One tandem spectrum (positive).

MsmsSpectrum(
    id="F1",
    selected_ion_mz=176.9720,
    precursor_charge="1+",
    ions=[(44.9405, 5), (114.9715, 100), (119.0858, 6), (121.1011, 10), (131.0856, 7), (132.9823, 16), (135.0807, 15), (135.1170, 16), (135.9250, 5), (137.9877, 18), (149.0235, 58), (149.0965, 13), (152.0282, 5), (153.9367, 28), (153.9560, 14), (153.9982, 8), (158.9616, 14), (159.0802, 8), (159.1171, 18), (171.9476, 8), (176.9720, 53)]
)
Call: Reads as inorganic or metal-containing ion. This scan alone may not settle the call. Retention time: 875 s.

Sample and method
Listed for the study as a whole: Synechococcus, environmental samples
Mass spectrometer: Orbitrap Exploris 480
Preparation in this study: Seawater DOM extracted by PPL SPE, mixed with Synechococcus methanol extract, redissolved in 50% methanol. Hypersil Gold C18 column, water/acetonitrile with 0.1% formic acid gradient, Orbitrap Exploris 480, HESI positive mode, MS2 DDA.
Method: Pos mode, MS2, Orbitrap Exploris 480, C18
Material: DOM extract with low algal extract (5 ug)
Dataset: DOM Interlab Ring Trial LCMS - Lab 26
Accession: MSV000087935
